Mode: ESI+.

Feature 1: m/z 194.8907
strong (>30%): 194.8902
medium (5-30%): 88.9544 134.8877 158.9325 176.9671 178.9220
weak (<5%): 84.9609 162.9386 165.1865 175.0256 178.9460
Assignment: Reads as inorganic or metal-containing ion. It comes off at 153 s.

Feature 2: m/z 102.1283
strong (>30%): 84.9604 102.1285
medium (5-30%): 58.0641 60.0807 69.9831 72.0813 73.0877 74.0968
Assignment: Likely formula C6H15N ([M+H]+, ion C6H16N+). Much of the strong signal is not assigned to this ion. It comes off at 147 s.

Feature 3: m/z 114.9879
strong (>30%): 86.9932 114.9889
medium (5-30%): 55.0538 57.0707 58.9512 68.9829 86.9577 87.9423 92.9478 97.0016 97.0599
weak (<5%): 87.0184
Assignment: Reads as inorganic or metal-containing ion. It comes off at 145 s.

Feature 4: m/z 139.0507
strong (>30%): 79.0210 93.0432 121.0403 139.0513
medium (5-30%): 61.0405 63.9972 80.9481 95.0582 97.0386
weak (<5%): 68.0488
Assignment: Likely Urocanic acid, O=C(O)C=Cc1cnc[nH]1 (C6H6N2O2, [M+H]+). It comes off at 124 s.

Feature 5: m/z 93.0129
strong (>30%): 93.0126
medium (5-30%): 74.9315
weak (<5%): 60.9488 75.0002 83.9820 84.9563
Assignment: Reads as inorganic or metal-containing ion. It comes off at 149 s.

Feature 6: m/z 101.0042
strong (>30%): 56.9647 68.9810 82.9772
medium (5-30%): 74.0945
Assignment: Reads as inorganic or metal-containing ion. It comes off at 119 s.

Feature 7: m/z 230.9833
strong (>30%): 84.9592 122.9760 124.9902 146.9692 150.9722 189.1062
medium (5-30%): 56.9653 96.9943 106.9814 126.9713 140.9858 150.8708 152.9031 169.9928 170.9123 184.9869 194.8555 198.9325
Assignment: Reads as inorganic or metal-containing ion. It comes off at 139 s.

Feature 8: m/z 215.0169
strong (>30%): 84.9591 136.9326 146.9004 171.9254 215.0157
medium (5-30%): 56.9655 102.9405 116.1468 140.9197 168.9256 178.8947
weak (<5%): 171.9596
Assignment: Reads as inorganic or metal-containing ion. It comes off at 154 s.

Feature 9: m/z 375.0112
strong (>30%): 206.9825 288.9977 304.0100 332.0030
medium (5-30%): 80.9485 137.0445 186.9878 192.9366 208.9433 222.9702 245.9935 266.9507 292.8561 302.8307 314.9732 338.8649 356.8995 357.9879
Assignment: Reads as inorganic or metal-containing ion. It comes off at 145 s.

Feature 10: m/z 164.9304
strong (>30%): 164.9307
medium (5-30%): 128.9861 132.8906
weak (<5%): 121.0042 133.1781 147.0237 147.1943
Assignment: Reads as inorganic or metal-containing ion. This scan alone may not settle the call. It comes off at 129 s.

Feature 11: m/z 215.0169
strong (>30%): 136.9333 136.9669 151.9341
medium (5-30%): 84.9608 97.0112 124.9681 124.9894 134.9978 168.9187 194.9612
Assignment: Reads as inorganic or metal-containing ion. It comes off at 123 s.

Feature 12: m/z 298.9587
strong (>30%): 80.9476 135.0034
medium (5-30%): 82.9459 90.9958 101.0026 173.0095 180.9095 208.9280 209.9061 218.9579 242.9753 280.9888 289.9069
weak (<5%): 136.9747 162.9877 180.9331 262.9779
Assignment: Reads as inorganic or metal-containing ion. This scan alone may not settle the call. It comes off at 121 s.

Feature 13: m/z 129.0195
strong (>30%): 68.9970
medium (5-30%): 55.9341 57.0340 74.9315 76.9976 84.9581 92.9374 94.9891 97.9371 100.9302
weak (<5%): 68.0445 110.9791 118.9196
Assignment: Mass differences fit C2H4O2 to 68.9970. It comes off at 138 s.

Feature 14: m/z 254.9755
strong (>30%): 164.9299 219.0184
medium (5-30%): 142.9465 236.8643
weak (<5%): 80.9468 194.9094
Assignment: Reads as inorganic or metal-containing ion. It comes off at 121 s.

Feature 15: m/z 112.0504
strong (>30%): 112.0514 [C4H6N3O+ precursor]
medium (5-30%): 68.0148 69.0446 [C3H5N2+] 94.0408 [C4H4N3+] 95.0232 [C4H3N2O+]
Assignment: Likely Cytosine, N=c1ccnc(O)[nH]1 (C4H5N3O, [M+H]+). This scan alone may not settle the call. It comes off at 130 s.
Candidates for C4H5N3O [M+H]+, with the chance of each: Cytosine, N=c1ccnc(O)[nH]1 85%; not listed 15%

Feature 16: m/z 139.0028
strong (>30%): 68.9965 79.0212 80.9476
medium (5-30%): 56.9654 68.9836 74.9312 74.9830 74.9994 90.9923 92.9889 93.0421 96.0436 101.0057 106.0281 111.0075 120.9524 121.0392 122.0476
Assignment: Composition C6H3O4+; not identified further. This scan alone may not settle the call. Much of the strong signal is not assigned to this ion. It comes off at 140 s.

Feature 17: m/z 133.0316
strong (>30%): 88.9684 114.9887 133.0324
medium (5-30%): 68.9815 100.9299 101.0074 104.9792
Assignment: Best ion formula, uncertain: C5H9O2S+. This scan alone may not settle the call. It comes off at 122 s.

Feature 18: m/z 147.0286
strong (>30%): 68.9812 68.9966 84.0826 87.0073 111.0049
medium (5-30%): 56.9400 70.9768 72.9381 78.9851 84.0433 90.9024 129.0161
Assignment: Mass differences fit C2H4O2 to 87.0073, C6H6 to 68.9812. It comes off at 144 s.

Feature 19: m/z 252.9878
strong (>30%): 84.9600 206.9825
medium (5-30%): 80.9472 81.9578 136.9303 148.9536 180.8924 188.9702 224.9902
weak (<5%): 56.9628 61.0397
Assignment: Reads as inorganic or metal-containing ion. It comes off at 142 s.

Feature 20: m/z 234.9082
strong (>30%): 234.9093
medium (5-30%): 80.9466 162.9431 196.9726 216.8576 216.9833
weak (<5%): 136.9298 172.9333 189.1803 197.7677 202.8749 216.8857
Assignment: Reads as inorganic or metal-containing ion. It comes off at 128 s.

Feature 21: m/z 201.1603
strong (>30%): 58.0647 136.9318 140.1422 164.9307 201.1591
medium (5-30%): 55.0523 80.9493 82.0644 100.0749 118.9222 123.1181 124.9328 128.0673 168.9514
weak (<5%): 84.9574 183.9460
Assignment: Best ion formula, uncertain: C10H21N2O2+. This scan alone may not settle the call. It comes off at 137 s.

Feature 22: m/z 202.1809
strong (>30%): 102.0912 [C5H12NO+] 202.1800 [C11H24NO2+ precursor]
medium (5-30%): 62.0589 85.0629 122.9712 146.1190 152.9796 164.9272
weak (<5%): 123.0516 138.9653 170.8528 184.1087
Assignment: Tentatively 4-Hydroxy-1-(2-hydroxyethyl)-2,2,6,6-tetramethylpiperidine, CC1(C)CC(O)CC(C)(C)N1CCO (C11H23NO2, [M+H]+). It comes off at 146 s.
Candidates for C11H23NO2 [M+H]+, with the chance of each: 4-Hydroxy-1-(2-hydroxyethyl)-2,2,6,6-tetramethylpiperidine, CC1(C)CC(O)CC(C)(C)N1CCO 54%; not listed 46%

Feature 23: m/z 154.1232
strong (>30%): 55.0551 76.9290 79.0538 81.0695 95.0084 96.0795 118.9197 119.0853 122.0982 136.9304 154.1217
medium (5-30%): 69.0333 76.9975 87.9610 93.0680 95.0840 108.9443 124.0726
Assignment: Composition C9H16NO+; not identified further. Much of the strong signal is not assigned to this ion. It comes off at 151 s.

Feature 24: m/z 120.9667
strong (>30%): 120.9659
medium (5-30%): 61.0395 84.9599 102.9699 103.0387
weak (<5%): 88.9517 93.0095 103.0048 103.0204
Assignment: Reads as inorganic or metal-containing ion. It comes off at 138 s.

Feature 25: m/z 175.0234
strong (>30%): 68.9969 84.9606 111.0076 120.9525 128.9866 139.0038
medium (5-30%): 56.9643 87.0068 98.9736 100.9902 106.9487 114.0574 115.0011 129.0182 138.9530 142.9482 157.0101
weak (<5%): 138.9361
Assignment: Mass differences fit CH2O2 to 129.0182, CH2O2 + H2O to 111.0076. It comes off at 139 s.

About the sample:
Organism or sample type: Mus musculus
Acquired on: 6545 Q-TOF LC/MS
Study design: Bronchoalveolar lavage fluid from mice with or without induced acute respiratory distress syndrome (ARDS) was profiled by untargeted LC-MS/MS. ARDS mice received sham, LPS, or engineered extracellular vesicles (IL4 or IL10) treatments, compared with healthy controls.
Preparation in this study: BALF extracted with chloroform-methanol-water (1:3:1); Agilent 6545 Q-TOF, Poroshell 120 SB-C18 reversed-phase column, positive ESI mode, MS1 threshold 1E4, MS2 1E3.
Health: ARDS
Treatment: ARDS, engineered EVs (IL10)
Material: bronchoalveolar lavage fluid
Extract: chloroform-methanol-water (1:3:1)
Latitude and longitude as deposited: 40.00 N, 83.02 W
Dataset: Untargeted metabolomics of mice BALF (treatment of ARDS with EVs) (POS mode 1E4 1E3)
Keywords: BALF, Mouse, ARDS, lung inflammation, Extracellular vesicles
MassIVE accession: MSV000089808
